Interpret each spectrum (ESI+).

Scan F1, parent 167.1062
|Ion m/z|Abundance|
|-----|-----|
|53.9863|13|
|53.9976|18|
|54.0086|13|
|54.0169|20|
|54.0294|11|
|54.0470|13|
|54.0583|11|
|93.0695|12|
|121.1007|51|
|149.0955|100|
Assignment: Likely formula C10H14O2 ([M+H]+, ion C10H15O2+). Estimated probability 0.77. Observed at 5.0 min.
Fragment ions: 149.0955: C10H13O+ loss of H2O; 121.1007: C9H13+ loss of CH2O2; 93.0695: C7H9+ loss of C3H6O2

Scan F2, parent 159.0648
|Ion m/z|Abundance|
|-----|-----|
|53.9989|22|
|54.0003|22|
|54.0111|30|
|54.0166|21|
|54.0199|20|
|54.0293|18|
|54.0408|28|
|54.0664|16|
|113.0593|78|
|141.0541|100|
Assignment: The ion is C7H11O4+. Much of the strong signal is not assigned to this ion. Observed at 3.9 min.

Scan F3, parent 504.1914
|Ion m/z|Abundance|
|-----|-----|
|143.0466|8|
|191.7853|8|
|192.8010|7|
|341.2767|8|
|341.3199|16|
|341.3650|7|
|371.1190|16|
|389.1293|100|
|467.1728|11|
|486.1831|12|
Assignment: Ranked ion formulas (unconfirmed): C29H31NO5P+, score 0.10. Observed at 1.5 min.

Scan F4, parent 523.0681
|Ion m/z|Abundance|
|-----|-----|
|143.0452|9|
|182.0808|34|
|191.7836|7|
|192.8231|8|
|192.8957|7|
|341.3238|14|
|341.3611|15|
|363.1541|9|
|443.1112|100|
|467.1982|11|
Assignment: Mass differences fit SO3 to 443.1112. Ranked ion formulas (unconfirmed): C18H23N2O12S2+, score 0.12. Observed at 1.4 min.

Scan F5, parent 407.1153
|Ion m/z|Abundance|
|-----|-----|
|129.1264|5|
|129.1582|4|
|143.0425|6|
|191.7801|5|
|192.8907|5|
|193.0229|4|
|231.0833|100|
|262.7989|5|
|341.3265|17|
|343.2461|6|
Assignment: Best ion formula, uncertain: C14H24NaO12+. Estimated probability 0.79. Observed at 1.4 min.
Fragment ions: 231.0833: C8H16NaO6+; 129.1264: C8H17O+

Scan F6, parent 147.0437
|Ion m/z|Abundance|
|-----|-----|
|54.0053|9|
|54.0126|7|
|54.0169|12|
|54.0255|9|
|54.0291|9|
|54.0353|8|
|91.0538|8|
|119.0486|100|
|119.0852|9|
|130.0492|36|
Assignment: Best ion formula, uncertain: C9H7O2+. Estimated probability 0.87. Observed at 5.2 min.
Fragment ions: 119.0486: C8H7O+ loss of CO; 91.0538: C7H7+ loss of C2O2

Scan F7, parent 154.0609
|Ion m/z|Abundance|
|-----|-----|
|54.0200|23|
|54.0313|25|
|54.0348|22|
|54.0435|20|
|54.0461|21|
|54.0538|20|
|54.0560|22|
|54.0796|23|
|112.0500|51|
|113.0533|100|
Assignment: Likely formula C6H7N3O2 ([M+H]+, ion C6H8N3O2+). Much of the strong signal is not assigned to this ion. Observed at 2.2 min.

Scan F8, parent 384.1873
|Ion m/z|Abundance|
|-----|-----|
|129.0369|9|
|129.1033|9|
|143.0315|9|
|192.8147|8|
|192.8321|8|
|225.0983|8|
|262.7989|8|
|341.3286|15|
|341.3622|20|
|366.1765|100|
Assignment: Best ion formula, uncertain: C16H26N5O6+. Estimated probability 0.57. Observed at 2.1 min.
Fragment ions: 366.1765: C16H24N5O5+ loss of H2O; 225.0983: C9H13N4O3+

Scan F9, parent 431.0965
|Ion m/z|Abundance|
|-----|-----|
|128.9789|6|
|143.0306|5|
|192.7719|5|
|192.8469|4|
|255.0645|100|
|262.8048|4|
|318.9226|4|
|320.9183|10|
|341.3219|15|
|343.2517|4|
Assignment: Best ion formula, uncertain: C21H19O10+. Estimated probability 0.65. Observed at 5.3 min.
Fragment ions: 255.0645: C15H11O4+

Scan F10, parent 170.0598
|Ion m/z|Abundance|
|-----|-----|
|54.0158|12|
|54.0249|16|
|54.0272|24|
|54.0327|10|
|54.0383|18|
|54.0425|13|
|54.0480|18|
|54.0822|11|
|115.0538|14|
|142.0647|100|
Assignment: Likely formula C11H7NO ([M+H]+, ion C11H8NO+). Estimated probability 0.81. Observed at 3.7 min.
Fragment ions: 142.0647: C10H8N+ loss of CO; 115.0538: C9H7+ loss of C2HNO; 54.0327: C3H4N+

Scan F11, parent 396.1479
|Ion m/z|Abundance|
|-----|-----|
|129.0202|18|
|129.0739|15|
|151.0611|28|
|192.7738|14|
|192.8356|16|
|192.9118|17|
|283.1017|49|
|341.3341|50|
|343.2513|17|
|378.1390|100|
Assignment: No confident match or formula. Observed at 1.8 min.

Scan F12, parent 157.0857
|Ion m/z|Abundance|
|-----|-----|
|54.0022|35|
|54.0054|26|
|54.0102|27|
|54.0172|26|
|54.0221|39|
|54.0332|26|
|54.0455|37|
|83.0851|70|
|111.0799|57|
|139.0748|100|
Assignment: The ion is C8H13O3+. Much of the strong signal is not assigned to this ion. Observed at 5.7 min.

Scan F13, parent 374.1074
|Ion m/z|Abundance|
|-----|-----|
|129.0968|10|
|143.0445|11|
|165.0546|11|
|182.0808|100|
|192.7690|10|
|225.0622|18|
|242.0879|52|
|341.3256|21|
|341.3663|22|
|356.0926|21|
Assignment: Not annotated. Observed at 1.3 min.

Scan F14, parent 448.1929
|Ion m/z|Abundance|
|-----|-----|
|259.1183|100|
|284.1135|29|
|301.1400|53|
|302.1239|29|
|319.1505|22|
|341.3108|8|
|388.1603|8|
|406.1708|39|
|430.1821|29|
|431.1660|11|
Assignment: Tentatively NC1=NC2NCC(CNc3ccc(C(=O)NC(CCC(=O)O)C(=O)O)cc3)NC2C(=O)N1 (C19H25N7O6, [M+H]+). Class: Carboxylic acids and derivatives. Estimated probability 0.55. Observed at 4.1 min.
Chance of each structure for C19H25N7O6 [M+H]+: 0.55 NC1=NC2NCC(CNc3ccc(C(=O)NC(CCC(=O)O)C(=O)O)cc3)NC2C(=O)N1; 0.45 none of these
Fragment ions: 431.1660: C19H23N6O6+ loss of NH3; 430.1821: C19H24N7O5+ loss of H2O; 406.1708: C18H24N5O6+ loss of CH2N2; 388.1603: C18H22N5O5+ loss of CH4N2O; 319.1505: C14H19N6O3+; 302.1239: C14H16N5O3+; 301.1400: C14H17N6O2+; 284.1135: C14H14N5O2+; 259.1183: C13H15N4O2+

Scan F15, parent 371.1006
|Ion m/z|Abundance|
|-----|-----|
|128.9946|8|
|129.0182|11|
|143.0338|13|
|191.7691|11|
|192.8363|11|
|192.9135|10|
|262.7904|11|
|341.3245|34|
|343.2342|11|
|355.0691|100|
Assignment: No confident match or formula. Observed at 3.0 min.

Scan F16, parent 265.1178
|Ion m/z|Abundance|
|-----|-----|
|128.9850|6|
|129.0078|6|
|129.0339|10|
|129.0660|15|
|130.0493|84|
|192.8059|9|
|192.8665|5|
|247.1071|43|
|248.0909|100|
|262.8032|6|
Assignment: Likely Phenylacetylglutamine, NC(=O)CCC(NC(=O)Cc1ccccc1)C(=O)O (C13H16N2O4, [M+H]+). Class: Carboxylic acids and derivatives. Estimated probability 0.81. Observed at 5.0 min.
Chance of each structure for C13H16N2O4 [M+H]+: 0.81 Phenylacetylglutamine, NC(=O)CCC(NC(=O)Cc1ccccc1)C(=O)O; 0.19 none of these
Fragment ions: 248.0909: C13H14NO4+ loss of NH3; 247.1071: C13H15N2O3+ loss of H2O; 130.0493: C5H8NO3+; 129.0660: C5H9N2O2+; 129.0339: C9H5O+

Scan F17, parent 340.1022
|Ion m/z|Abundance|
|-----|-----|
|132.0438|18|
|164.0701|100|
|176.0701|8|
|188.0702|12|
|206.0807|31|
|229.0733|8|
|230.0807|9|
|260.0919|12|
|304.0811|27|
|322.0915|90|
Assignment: The ion is C15H18NO8+. A better scan would help confirm this. Estimated probability 0.95. Observed at 4.3 min.
Fragment ions: 322.0915: C15H16NO7+ loss of H2O; 304.0811: C15H14NO6+ loss of 2 H2O; 260.0919: C14H14NO4+ loss of CH4O4; 230.0807: C13H12NO3+; 206.0807: C11H12NO3+; 188.0702: C11H10NO2+; 176.0701: C10H10NO2+; 164.0701: C9H10NO2+; 132.0438: C8H6NO+

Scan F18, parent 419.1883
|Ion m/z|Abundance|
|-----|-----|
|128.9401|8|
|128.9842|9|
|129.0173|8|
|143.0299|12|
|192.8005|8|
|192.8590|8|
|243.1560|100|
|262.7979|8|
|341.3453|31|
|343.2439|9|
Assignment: Likely formula C17H32O10 ([M+Na]+, ion C17H32NaO10+). Another ion of the same compound would help confirm this. Estimated probability 0.77. Observed at 5.6 min.
Fragment ions: 243.1560: C11H24NaO4+; 129.0173: C5H5O4+

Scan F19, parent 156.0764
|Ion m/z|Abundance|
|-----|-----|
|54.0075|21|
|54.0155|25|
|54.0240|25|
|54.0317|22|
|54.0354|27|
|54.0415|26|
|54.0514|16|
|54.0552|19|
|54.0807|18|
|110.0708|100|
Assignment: [M+H]+ of C6H9N3O2; a weak lead is histidine, NC(Cc1c[nH]cn1)C(=O)O or something close to it. Much of the strong signal is not assigned to this ion. Observed at 1.2 min.

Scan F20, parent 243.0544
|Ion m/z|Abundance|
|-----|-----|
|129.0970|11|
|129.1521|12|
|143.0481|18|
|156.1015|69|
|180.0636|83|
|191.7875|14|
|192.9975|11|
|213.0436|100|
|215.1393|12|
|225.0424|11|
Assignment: Mass differences fit CH2O to 213.0436. Observed at 2.3 min.

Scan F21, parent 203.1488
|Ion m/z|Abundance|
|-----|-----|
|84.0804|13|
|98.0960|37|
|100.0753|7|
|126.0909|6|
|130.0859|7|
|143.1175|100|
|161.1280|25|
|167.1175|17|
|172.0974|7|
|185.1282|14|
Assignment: No confident match or formula. Observed at 1.0 min.

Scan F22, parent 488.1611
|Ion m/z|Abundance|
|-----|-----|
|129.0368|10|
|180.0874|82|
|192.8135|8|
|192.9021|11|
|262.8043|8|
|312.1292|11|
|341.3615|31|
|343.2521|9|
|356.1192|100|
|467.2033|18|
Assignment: Best ion formula, uncertain: C18H26N5O11+. A better scan would help confirm this. Estimated probability 0.79. Observed at 4.0 min.
Fragment ions: 356.1192: C13H18N5O7+; 312.1292: C12H18N5O5+; 180.0874: C7H10N5O+

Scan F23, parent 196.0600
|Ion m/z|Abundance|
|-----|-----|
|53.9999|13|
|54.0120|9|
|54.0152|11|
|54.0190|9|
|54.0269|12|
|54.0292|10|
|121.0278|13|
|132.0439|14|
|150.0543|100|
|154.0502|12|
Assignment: Likely formula C9H9NO4 ([M+H]+, ion C9H10NO4+). Estimated probability 0.89. Observed at 4.3 min.
Chance of each structure for C9H9NO4 [M+H]+: 0.20 O=C(O)CNc1ccccc1C(=O)O; 0.80 none of these
Fragment ions: 154.0502: C7H8NO3+ loss of C2H2O; 150.0543: C8H8NO2+ loss of CH2O2; 132.0439: C8H6NO+ loss of CH2O2 + H2O; 121.0278: C7H5O2+ loss of C2H5NO2

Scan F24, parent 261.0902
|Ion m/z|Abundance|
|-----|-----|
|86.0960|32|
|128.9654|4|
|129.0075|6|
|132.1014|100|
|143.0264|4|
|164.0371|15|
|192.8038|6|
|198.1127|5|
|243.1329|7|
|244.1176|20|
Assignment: Ranked ion formulas (unconfirmed): C10H17N2O4S+, score 0.44. Observed at 3.8 min.

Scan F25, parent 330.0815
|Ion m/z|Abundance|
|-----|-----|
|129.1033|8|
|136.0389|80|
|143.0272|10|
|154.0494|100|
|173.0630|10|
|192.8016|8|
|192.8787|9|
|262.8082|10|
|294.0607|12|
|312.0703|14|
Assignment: The ion is C13H16NO9+. A better scan would help confirm this. Estimated probability 0.95. Observed at 3.6 min.
Fragment ions: 312.0703: C13H14NO8+ loss of H2O; 294.0607: C13H12NO7+ loss of 2 H2O; 154.0494: C7H8NO3+; 136.0389: C7H6NO2+

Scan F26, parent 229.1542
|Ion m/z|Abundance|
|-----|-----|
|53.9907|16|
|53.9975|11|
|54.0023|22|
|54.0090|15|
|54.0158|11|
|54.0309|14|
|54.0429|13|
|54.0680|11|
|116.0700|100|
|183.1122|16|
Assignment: Best ion formula, uncertain: C11H21N2O3+. Class: Carboxylic acids and derivatives. Estimated probability 0.65. Observed at 3.8 min.
Fragment ions: 183.1122: C9H15N2O2+ loss of C2H6O; 116.0700: C5H10NO2+; 53.9975: C2NO+

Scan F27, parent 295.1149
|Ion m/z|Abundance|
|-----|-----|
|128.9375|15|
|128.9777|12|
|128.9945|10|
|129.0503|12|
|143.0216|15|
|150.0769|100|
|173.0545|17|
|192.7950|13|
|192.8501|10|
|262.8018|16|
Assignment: Unassigned. Observed at 4.7 min.

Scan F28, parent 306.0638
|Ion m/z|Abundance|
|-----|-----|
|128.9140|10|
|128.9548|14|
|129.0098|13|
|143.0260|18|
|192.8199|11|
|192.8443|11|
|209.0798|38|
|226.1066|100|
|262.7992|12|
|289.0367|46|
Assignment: Best ion formula, uncertain: C11H16NO7S+. Estimated probability 0.68. Observed at 4.4 min.
Fragment ions: 289.0367: C11H13O7S+ loss of NH3; 226.1066: C11H16NO4+ loss of SO3; 209.0798: C11H13O4+ loss of H3NO3S

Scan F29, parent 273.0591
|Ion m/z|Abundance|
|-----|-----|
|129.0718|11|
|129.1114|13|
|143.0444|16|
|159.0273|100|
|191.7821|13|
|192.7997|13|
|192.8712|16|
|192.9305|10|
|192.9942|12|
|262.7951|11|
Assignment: Likely formula C10H10N4O4 ([M+Na]+, ion C10H10N4NaO4+). Another ion of the same compound would help confirm this. Estimated probability 0.82. Observed at 2.4 min.
Fragment ions: 159.0273: C5H4N4NaO+; 143.0444: C5H7N2O3+

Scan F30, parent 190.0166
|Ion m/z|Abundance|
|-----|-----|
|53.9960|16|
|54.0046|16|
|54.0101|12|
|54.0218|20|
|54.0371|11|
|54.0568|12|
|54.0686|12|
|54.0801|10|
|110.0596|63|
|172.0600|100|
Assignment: The ion is C6H8NO4S+. A better scan would help confirm this. Much of the strong signal is not assigned to this ion. Observed at 1.7 min.

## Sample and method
Sample origin: Homo sapiens
MS platform: LTQ Orbitrap
Time: 0 min
Treatment: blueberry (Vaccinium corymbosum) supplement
Material: urine
Method: positive ionization, DDA, LTQ Orbitrap
Project: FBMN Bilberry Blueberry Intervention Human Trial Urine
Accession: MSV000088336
